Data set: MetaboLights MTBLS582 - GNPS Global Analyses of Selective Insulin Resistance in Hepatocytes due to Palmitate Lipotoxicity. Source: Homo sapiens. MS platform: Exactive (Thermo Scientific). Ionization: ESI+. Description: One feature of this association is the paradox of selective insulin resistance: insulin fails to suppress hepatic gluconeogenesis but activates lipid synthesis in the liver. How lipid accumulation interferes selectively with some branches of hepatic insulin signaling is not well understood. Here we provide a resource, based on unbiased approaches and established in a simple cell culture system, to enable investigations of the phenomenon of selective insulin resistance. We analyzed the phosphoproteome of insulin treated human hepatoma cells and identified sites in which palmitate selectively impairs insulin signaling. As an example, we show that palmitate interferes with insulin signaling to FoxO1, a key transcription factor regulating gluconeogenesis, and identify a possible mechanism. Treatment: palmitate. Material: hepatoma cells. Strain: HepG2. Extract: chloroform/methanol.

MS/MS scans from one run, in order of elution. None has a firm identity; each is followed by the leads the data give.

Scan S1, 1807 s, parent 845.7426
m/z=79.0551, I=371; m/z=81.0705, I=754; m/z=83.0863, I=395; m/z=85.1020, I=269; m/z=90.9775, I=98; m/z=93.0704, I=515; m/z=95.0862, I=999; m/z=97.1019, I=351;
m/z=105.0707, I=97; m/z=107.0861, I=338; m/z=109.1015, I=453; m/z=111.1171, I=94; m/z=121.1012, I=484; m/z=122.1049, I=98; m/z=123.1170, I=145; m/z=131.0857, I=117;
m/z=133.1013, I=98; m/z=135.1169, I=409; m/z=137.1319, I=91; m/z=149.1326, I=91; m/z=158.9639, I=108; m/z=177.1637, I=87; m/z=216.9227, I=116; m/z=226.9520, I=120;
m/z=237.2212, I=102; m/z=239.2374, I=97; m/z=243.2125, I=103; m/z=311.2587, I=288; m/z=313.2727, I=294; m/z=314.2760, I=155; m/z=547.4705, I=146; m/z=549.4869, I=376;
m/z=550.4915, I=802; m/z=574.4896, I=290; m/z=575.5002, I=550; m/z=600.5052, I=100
Tentative composition C53H98NO6+.

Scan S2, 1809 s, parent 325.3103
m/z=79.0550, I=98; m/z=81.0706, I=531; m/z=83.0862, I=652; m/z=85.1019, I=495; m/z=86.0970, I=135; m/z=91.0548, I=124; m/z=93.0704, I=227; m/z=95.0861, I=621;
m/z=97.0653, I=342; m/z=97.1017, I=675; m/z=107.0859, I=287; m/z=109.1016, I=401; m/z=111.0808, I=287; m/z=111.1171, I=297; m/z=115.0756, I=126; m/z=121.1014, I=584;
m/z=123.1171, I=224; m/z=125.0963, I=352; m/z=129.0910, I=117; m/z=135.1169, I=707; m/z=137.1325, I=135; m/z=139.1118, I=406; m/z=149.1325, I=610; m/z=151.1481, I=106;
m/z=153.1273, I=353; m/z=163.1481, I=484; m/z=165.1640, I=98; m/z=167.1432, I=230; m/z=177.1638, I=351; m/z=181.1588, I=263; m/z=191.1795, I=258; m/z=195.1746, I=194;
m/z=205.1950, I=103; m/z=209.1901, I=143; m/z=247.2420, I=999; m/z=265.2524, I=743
Small ions: 165.1640 C12H21+, 125.0963 C8H13O+, 123.1171 C9H15+, 121.1014 C9H13+, 115.0756 C6H11O2+, 111.1171 C8H15+, 111.0808 C7H11O+, 109.1016 C8H13+, 107.0859 C8H11+, 97.1017 C7H13+, 97.0653 C6H9O+, 95.0861 C7H11+, 93.0704 C7H9+, 91.0548 C7H7+, 86.0970 C5H12N+, 85.1019 C6H13+, 83.0862 C6H11+, 81.0706 C6H9+, 79.0550 C6H7+.

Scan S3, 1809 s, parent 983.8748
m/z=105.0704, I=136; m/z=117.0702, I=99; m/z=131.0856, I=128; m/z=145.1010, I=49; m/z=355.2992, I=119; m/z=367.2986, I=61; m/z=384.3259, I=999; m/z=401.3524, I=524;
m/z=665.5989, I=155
Small ions: 131.0856 C10H11+, 117.0702 C9H9+, 105.0704 C8H9+.

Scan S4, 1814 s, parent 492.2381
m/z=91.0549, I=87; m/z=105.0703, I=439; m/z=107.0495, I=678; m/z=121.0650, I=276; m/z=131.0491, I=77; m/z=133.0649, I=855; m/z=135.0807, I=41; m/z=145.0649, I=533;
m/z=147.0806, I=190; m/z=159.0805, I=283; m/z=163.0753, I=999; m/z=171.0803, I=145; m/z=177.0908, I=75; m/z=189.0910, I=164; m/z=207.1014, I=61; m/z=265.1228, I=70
Likely formula C29H30O6 ([M+NH4]+, ion C29H34NO6+). Confidence 0.99.
Assigned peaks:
  m/z 91.0549 C7H7+
  m/z 105.0703 C8H9+
  m/z 107.0495 C7H7O+
  m/z 121.0650 C8H9O+
  m/z 131.0491 C9H7O+
  m/z 133.0649 C9H9O+
  m/z 135.0807 C9H11O+
  m/z 145.0649 C10H9O+
  m/z 147.0806 C10H11O+
  m/z 159.0805 C11H11O+
  m/z 163.0753 C10H11O2+
  m/z 171.0803 C12H11O+
  m/z 177.0908 C11H13O2+
  m/z 189.0910 C12H13O2+
  m/z 265.1228 C18H17O2+
Possible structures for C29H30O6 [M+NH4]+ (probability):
  c1ccc(OCC2CO2)c(Cc2cccc(Cc3ccccc3OCC3CO3)c2OCC2CO2)c1, p=9%
  CC(c1ccc(OCC2CO2)cc1)(c1ccc(OCC2CO2)cc1)c1ccc(OCC2CO2)cc1, p=6%
  c1cc(OCC2CO2)ccc1Cc1ccc(Cc2ccc(OCC3CO3)cc2)c(OCC2CO2)c1, p=4%
  other, p=81%

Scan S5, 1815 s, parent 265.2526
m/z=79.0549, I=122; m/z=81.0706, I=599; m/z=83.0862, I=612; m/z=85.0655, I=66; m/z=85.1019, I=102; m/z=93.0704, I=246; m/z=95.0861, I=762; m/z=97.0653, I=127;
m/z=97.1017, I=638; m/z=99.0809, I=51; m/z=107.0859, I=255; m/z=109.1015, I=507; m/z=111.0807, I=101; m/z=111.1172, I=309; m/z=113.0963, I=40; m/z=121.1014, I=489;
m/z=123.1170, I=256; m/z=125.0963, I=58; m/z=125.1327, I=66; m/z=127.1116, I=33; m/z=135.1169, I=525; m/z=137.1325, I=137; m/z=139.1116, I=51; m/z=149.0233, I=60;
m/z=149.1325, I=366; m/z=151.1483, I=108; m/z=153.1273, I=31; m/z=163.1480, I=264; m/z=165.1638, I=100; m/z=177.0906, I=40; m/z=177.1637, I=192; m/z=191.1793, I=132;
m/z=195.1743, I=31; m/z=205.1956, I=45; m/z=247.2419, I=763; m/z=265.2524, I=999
Ion formula C18H33O+; adduct and structure open. Confidence 1.00.
Assigned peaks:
  m/z 79.0549 C6H7+
  m/z 81.0706 C6H9+
  m/z 83.0862 C6H11+
  m/z 85.0655 C5H9O+
  m/z 85.1019 C6H13+
  m/z 93.0704 C7H9+
  m/z 95.0861 C7H11+
  m/z 97.0653 C6H9O+
  m/z 97.1017 C7H13+
  m/z 99.0809 C6H11O+
  m/z 107.0859 C8H11+
  m/z 109.1015 C8H13+
  m/z 111.0807 C7H11O+
  m/z 111.1172 C8H15+
  m/z 113.0963 C7H13O+
  m/z 121.1014 C9H13+
  m/z 123.1170 C9H15+
  m/z 125.0963 C8H13O+
  m/z 125.1327 C9H17+
  m/z 127.1116 C8H15O+
  m/z 135.1169 C10H15+
  m/z 137.1325 C10H17+
  m/z 139.1116 C9H15O+
  m/z 149.1325 C11H17+
  m/z 151.1483 C11H19+
  m/z 153.1273 C10H17O+
  m/z 163.1480 C12H19+
  m/z 165.1638 C12H21+
  m/z 177.1637 C13H21+ loss of C5H12O
  m/z 191.1793 C14H23+ loss of C4H10O
  m/z 195.1743 C13H23O+ loss of C5H10
  m/z 205.1956 C15H25+ loss of C3H8O
  m/z 265.2524 C18H33O+ precursor

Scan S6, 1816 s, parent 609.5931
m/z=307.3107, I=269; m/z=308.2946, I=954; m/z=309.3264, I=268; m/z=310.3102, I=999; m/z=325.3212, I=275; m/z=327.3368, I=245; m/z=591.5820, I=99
Ion formula C38H77N2O3+; adduct and structure open.

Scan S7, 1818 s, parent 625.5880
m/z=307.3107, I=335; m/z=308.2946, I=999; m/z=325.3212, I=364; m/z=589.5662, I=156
Ion formula C38H77N2O4+; adduct and structure open.

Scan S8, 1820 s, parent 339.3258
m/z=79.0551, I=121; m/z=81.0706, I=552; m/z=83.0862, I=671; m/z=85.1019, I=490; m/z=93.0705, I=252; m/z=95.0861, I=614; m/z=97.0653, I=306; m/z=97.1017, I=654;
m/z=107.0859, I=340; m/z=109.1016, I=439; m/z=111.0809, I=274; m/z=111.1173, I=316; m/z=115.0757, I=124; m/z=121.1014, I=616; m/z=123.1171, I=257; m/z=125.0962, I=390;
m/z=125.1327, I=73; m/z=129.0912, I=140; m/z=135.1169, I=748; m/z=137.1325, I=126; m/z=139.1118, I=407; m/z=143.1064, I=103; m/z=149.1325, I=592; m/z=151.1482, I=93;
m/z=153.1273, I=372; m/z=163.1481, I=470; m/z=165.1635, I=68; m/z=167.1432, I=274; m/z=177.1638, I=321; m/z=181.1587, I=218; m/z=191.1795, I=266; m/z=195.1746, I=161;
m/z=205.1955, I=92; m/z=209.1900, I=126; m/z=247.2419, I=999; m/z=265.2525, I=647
Ion formula C22H43O2+; adduct and structure open. Class: Fatty Acyls. Confidence 1.00.
Assigned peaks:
  m/z 79.0551 C6H7+
  m/z 81.0706 C6H9+
  m/z 83.0862 C6H11+
  m/z 85.1019 C6H13+
  m/z 93.0705 C7H9+
  m/z 95.0861 C7H11+
  m/z 97.0653 C6H9O+
  m/z 97.1017 C7H13+
  m/z 107.0859 C8H11+
  m/z 109.1016 C8H13+
  m/z 111.0809 C7H11O+
  m/z 111.1173 C8H15+
  m/z 115.0757 C6H11O2+
  m/z 121.1014 C9H13+
  m/z 123.1171 C9H15+
  m/z 125.0962 C8H13O+
  m/z 125.1327 C9H17+
  m/z 129.0912 C7H13O2+
  m/z 135.1169 C10H15+
  m/z 137.1325 C10H17+
  m/z 139.1118 C9H15O+
  m/z 143.1064 C8H15O2+
  m/z 149.1325 C11H17+
  m/z 151.1482 C11H19+
  m/z 153.1273 C10H17O+
  m/z 163.1481 C12H19+
  m/z 167.1432 C11H19O+
  m/z 177.1638 C13H21+
  m/z 181.1587 C12H21O+
  m/z 195.1746 C13H23O+
  m/z 209.1900 C14H25O+
